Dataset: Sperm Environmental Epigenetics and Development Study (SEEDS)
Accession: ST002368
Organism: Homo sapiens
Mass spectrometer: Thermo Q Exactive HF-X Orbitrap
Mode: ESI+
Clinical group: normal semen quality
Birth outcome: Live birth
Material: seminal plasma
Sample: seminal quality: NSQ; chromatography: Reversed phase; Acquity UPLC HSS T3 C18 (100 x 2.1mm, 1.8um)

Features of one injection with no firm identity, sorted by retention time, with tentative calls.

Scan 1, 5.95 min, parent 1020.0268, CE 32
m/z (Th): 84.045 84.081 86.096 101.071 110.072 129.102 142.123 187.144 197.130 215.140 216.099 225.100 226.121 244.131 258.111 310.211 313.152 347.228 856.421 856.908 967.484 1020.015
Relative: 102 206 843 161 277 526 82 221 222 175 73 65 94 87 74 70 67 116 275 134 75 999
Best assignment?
Low-mass fragments fit 129.102 C6H13N2O+, 110.072 C5H8N3+, 101.071 C4H9N2O+, 86.096 C5H12N+, 84.081 C5H10N+, 84.045 C4H6NO+. No formula scored well. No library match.

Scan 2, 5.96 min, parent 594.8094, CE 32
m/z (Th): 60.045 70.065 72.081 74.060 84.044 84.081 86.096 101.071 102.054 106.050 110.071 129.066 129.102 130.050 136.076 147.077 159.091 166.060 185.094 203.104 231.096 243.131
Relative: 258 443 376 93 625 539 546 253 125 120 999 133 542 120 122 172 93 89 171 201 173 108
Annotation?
Low-mass fragments fit 159.091 C10H11N2+, 147.077 C5H11N2O3+, 136.076 C8H10NO+, 130.050 C5H8NO3+, 129.102 C6H13N2O+, 129.066 C5H9N2O2+, 110.071 C5H8N3+, 106.050 C3H8NO3+, 101.071 C4H9N2O+, 86.096 C5H12N+, 84.081 C5H10N+, 84.044 C4H6NO+, 74.060 C3H8NO+, 72.081 C4H10N+, 70.065 C4H8N+, 60.045 C2H6NO+. No formula scored well. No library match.

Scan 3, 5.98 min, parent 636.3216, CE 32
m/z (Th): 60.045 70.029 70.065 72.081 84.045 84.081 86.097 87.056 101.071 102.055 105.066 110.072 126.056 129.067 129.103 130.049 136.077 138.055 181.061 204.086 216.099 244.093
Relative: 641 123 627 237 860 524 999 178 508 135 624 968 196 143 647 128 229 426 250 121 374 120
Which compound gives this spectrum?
Low-mass fragments fit 138.055 C7H8NO2+, 129.103 C6H13N2O+, 126.056 C6H8NO2+, 110.072 C5H8N3+, 105.066 C3H9N2O2+, 102.055 C4H8NO2+, 101.071 C4H9N2O+, 87.056 C3H7N2O+, 86.097 C5H12N+, 84.081 C5H10N+, 84.045 C4H6NO+, 72.081 C4H10N+, 70.065 C4H8N+, 70.029 C3H4NO+, 60.045 C2H6NO+. No formula scored well. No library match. The spectrum may be mixed.

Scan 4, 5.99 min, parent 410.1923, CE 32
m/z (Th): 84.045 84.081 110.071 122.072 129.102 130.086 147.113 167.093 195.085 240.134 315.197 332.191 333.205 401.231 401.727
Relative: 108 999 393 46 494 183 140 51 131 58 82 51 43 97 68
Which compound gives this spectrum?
C19H28N3O7+; most likely C19H27N3O7 as [M+H]+. No structure assigned. A better scan would help confirm this. Estimated probability 0.89.
Fragment ions: m/z 240.134 C11H18N3O3+; m/z 147.113 C6H15N2O2+; m/z 130.086 C6H12NO2+; m/z 129.102 C6H13N2O+; m/z 122.072 C6H8N3+; m/z 110.071 C5H8N3+; m/z 84.081 C5H10N+; m/z 84.045 C4H6NO+

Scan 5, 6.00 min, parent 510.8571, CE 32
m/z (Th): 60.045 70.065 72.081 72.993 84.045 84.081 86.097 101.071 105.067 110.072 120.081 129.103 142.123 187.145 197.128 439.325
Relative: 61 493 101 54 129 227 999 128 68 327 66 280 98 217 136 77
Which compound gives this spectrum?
Low-mass fragments fit 142.123 C8H16NO+, 129.103 C6H13N2O+, 120.081 C8H10N+, 101.071 C4H9N2O+, 86.097 C5H12N+, 84.081 C5H10N+, 84.045 C4H6NO+, 72.081 C4H10N+, 70.065 C4H8N+, 60.045 C2H6NO+. No formula scored well. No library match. The spectrum may be mixed.

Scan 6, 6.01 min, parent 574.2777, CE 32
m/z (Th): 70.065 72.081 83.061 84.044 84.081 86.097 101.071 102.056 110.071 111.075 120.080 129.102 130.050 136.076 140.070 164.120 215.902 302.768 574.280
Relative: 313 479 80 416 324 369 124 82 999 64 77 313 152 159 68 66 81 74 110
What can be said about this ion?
Low-mass fragments fit 140.070 C7H10NO2+, 136.076 C8H10NO+, 130.050 C5H8NO3+, 129.102 C6H13N2O+, 110.071 C5H8N3+, 102.056 C4H8NO2+, 101.071 C4H9N2O+, 86.097 C5H12N+, 84.081 C5H10N+, 84.044 C4H6NO+, 72.081 C4H10N+, 70.065 C4H8N+. No formula scored well. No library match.

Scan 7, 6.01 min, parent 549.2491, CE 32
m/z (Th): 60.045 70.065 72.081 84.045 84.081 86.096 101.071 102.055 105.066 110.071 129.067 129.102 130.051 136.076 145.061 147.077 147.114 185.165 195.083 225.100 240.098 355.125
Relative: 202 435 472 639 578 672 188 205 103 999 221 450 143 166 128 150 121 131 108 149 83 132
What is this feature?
Low-mass fragments fit 147.077 C5H11N2O3+, 145.061 C5H9N2O3+, 136.076 C8H10NO+, 110.071 C5H8N3+, 105.066 C3H9N2O2+, 102.055 C4H8NO2+, 101.071 C4H9N2O+, 86.096 C5H12N+, 84.081 C5H10N+, 84.045 C4H6NO+, 72.081 C4H10N+, 70.065 C4H8N+, 60.045 C2H6NO+. Ranked ion formulas (unconfirmed): C19H38N6NaO11+ (score 0.09, explains 89%). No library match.

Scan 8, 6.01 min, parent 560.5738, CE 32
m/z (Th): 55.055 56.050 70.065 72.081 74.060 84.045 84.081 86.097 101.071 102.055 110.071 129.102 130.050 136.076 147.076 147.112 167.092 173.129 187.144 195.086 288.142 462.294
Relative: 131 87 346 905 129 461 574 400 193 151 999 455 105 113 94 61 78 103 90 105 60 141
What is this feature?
Low-mass fragments fit 173.129 C8H17N2O2+, 147.076 C5H11N2O3+, 130.050 C5H8NO3+, 129.102 C6H13N2O+, 110.071 C5H8N3+, 102.055 C4H8NO2+, 101.071 C4H9N2O+, 86.097 C5H12N+, 84.081 C5H10N+, 84.045 C4H6NO+, 74.060 C3H8NO+, 72.081 C4H10N+, 70.065 C4H8N+, 56.050 C3H6N+, 55.055 C4H7+. No formula scored well. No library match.

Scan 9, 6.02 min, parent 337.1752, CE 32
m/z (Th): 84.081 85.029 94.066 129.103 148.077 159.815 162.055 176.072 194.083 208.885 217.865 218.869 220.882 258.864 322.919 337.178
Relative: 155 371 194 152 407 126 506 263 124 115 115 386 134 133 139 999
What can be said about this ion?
The ion is C17H25N2O5+. A better scan would help confirm this.

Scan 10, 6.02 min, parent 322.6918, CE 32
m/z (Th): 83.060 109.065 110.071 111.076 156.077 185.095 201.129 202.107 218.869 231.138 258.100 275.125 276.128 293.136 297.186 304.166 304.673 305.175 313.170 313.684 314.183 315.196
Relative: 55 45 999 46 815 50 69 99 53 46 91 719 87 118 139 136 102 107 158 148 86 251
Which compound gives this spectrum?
Low-mass fragments fit 110.071 C5H8N3+, 83.060 C4H7N2+. No formula scored well. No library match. The spectrum may be mixed.

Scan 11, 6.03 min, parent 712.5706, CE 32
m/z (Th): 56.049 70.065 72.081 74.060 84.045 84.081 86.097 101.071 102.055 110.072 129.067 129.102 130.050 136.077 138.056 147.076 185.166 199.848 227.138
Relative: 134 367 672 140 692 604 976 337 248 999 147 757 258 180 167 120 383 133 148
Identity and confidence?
Low-mass fragments fit 147.076 C5H11N2O3+, 130.050 C5H8NO3+, 129.102 C6H13N2O+, 110.072 C5H8N3+, 102.055 C4H8NO2+, 101.071 C4H9N2O+, 86.097 C5H12N+, 84.081 C5H10N+, 84.045 C4H6NO+, 74.060 C3H8NO+, 72.081 C4H10N+, 70.065 C4H8N+, 56.049 C3H6N+. No formula scored well. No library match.

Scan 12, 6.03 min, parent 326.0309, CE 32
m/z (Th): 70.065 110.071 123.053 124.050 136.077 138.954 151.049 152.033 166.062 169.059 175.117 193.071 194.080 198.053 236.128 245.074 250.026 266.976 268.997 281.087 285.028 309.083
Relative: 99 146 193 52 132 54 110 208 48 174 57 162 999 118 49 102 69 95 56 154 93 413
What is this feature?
Low-mass fragments fit 124.050 C5H6N3O+, 110.071 C5H8N3+, 70.065 C4H8N+. No formula scored well. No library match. The spectrum may be mixed.

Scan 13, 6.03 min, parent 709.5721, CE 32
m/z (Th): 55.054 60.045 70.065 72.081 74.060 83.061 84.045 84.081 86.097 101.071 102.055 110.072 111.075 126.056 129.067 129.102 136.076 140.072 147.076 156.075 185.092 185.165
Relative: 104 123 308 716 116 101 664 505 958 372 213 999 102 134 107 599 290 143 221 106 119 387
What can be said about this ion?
Low-mass fragments fit 147.076 C5H11N2O3+, 136.076 C8H10NO+, 110.072 C5H8N3+, 102.055 C4H8NO2+, 101.071 C4H9N2O+, 86.097 C5H12N+, 84.081 C5H10N+, 84.045 C4H6NO+, 74.060 C3H8NO+, 72.081 C4H10N+, 70.065 C4H8N+, 60.045 C2H6NO+, 55.054 C4H7+. No formula scored well. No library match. The spectrum may be mixed.

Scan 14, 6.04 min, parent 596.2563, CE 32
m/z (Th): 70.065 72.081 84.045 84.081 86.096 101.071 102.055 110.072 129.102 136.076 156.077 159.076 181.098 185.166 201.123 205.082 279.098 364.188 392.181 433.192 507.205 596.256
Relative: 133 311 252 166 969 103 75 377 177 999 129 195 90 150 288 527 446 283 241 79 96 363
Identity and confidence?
Low-mass fragments fit 156.077 C6H10N3O2+, 136.076 C8H10NO+, 129.102 C6H13N2O+, 110.072 C5H8N3+, 102.055 C4H8NO2+, 101.071 C4H9N2O+, 86.096 C5H12N+, 84.081 C5H10N+, 84.045 C4H6NO+, 72.081 C4H10N+, 70.065 C4H8N+. Ranked ion formulas (unconfirmed): C26H38N5O11+ (score 0.08, explains 97%). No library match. The spectrum may be mixed.

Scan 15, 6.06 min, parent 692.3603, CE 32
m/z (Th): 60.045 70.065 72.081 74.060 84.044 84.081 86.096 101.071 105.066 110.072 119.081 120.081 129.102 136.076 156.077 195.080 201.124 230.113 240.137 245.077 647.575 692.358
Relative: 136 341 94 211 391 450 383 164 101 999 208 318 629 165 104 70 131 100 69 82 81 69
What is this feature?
Low-mass fragments fit 156.077 C6H10N3O2+, 136.076 C8H10NO+, 129.102 C6H13N2O+, 120.081 C8H10N+, 119.081 C4H11N2O2+, 110.072 C5H8N3+, 105.066 C3H9N2O2+, 101.071 C4H9N2O+, 86.096 C5H12N+, 84.081 C5H10N+, 84.044 C4H6NO+, 74.060 C3H8NO+, 72.081 C4H10N+, 70.065 C4H8N+, 60.045 C2H6NO+. No formula scored well. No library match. The spectrum may be mixed.

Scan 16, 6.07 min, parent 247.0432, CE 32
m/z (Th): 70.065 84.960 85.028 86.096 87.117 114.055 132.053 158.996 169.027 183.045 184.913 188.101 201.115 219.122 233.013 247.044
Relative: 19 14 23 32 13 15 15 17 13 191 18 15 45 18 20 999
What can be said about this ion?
Best ion formula, uncertain: C8H8N4NaO4+. Another ion of the same compound would help confirm this.

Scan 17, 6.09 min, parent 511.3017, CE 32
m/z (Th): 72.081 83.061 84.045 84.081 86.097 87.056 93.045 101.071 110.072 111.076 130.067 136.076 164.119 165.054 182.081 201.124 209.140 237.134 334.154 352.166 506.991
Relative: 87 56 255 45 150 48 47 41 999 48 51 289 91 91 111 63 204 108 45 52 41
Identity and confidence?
Low-mass fragments fit 136.076 C8H10NO+, 110.072 C5H8N3+, 86.097 C5H12N+, 84.045 C4H6NO+, 83.061 C4H7N2+, 72.081 C4H10N+. No formula scored well. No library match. The spectrum may be mixed.

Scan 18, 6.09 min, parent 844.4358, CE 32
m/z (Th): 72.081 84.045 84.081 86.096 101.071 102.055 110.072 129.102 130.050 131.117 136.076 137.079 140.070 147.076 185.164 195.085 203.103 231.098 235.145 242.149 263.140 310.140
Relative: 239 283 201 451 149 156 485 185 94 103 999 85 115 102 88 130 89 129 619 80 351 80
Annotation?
Low-mass fragments fit 147.076 C5H11N2O3+, 140.070 C7H10NO2+, 136.076 C8H10NO+, 130.050 C5H8NO3+, 129.102 C6H13N2O+, 110.072 C5H8N3+, 102.055 C4H8NO2+, 101.071 C4H9N2O+, 86.096 C5H12N+, 84.081 C5H10N+, 84.045 C4H6NO+, 72.081 C4H10N+. No formula scored well. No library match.

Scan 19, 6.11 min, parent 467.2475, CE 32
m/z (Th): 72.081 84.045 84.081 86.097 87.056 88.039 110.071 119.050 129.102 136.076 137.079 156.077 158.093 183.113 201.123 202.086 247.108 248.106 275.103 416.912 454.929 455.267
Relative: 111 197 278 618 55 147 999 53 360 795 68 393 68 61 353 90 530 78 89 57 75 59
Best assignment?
Low-mass fragments fit 158.093 C6H12N3O2+, 156.077 C6H10N3O2+, 136.076 C8H10NO+, 129.102 C6H13N2O+, 110.071 C5H8N3+, 88.039 C3H6NO2+, 87.056 C3H7N2O+, 86.097 C5H12N+, 84.081 C5H10N+, 84.045 C4H6NO+, 72.081 C4H10N+. No formula scored well. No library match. The spectrum may be mixed.

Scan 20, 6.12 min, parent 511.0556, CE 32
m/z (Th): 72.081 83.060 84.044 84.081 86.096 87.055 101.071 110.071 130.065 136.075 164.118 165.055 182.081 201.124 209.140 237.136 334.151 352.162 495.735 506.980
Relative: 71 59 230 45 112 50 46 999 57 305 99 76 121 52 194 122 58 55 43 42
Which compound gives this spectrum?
Low-mass fragments fit 164.118 C9H14N3+, 130.065 C9H8N+, 110.071 C5H8N3+, 87.055 C3H7N2O+, 86.096 C5H12N+, 84.044 C4H6NO+, 83.060 C4H7N2+, 72.081 C4H10N+. No formula scored well. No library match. The spectrum may be mixed.

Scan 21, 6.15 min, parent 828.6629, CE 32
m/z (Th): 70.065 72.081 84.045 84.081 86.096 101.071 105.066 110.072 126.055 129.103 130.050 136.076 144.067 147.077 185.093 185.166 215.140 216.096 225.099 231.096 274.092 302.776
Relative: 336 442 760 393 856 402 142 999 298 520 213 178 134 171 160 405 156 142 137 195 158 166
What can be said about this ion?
Low-mass fragments fit 136.076 C8H10NO+, 130.050 C5H8NO3+, 126.055 C6H8NO2+, 105.066 C3H9N2O2+, 101.071 C4H9N2O+, 86.096 C5H12N+, 84.081 C5H10N+, 84.045 C4H6NO+, 72.081 C4H10N+, 70.065 C4H8N+. No formula scored well. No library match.

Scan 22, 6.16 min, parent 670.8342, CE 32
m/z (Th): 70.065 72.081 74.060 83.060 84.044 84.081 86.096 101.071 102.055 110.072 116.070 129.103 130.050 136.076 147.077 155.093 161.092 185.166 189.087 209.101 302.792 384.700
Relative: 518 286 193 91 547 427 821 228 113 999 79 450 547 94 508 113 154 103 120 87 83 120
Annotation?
Low-mass fragments fit 161.092 C6H13N2O3+, 155.093 C6H11N4O+, 147.077 C5H11N2O3+, 136.076 C8H10NO+, 130.050 C5H8NO3+, 129.103 C6H13N2O+, 110.072 C5H8N3+, 102.055 C4H8NO2+, 101.071 C4H9N2O+, 86.096 C5H12N+, 84.081 C5H10N+, 84.044 C4H6NO+, 83.060 C4H7N2+, 74.060 C3H8NO+, 72.081 C4H10N+, 70.065 C4H8N+. No formula scored well. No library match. The spectrum may be mixed.
